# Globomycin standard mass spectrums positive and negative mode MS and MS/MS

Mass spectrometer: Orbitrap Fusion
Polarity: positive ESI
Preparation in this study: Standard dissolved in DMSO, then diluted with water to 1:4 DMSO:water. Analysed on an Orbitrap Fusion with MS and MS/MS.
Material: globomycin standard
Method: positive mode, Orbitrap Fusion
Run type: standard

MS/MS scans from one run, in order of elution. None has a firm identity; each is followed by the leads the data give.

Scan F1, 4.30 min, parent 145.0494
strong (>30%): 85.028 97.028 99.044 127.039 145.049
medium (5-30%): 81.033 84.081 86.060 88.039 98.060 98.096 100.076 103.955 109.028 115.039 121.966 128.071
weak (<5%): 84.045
Mass differences fit H2O to 127.039, CH2O2 to 99.044, C2H4O2 to 85.028, CH2O2 + H2O to 81.033. Low-mass fragments fit 127.039 C6H7O3+, 99.044 C5H7O2+, 97.028 C5H5O2+.

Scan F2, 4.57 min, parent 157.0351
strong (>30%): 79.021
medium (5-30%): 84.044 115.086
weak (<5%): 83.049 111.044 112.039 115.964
The ion at 79.021 would be the monomer if this is a proton-bound dimer. Low-mass fragments fit 84.044 C4H6NO+.

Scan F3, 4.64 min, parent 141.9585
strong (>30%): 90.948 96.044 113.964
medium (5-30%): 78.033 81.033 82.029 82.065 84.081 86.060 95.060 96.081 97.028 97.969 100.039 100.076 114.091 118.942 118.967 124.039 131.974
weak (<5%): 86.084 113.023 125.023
Mass differences fit CO to 113.964, CO2 to 97.969.

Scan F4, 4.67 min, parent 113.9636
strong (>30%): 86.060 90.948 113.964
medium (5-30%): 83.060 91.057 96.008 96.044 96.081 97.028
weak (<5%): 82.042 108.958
Not annotated.

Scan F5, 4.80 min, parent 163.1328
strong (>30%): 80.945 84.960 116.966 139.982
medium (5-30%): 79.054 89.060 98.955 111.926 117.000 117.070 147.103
Peaks explained: 89.060 C4H9O2+, 79.054 C6H7+. Best ion formula, uncertain: C8H19O3+. Much of the strong signal is not assigned to this ion.

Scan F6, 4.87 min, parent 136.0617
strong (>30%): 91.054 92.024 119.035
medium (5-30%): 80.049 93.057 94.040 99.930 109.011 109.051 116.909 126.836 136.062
Assigned ions: 119.035 C5H3N4+, 109.051 C4H5N4+, 94.040 C4H4N3+, 92.024 C4H2N3+. Composition C5H6N5+; not identified further.

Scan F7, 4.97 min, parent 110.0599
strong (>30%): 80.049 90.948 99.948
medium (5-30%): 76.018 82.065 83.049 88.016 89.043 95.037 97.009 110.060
Main product ions: 83.049 C5H7O+, 82.065 C5H8N+, 80.049 C5H6N+. Ion C6H8NO+, likely [M+H]+ of C6H7NO; structure open. Much of the strong signal is not assigned to this ion.

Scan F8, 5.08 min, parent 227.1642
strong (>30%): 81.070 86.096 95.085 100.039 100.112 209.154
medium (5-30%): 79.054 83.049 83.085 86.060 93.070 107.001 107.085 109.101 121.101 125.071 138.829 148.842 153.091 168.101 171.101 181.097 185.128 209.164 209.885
Mass differences fit H2O to 209.154, C4H8 to 171.101. Low-mass fragments fit 95.085 C7H11+, 93.070 C7H9+, 81.070 C6H9+.
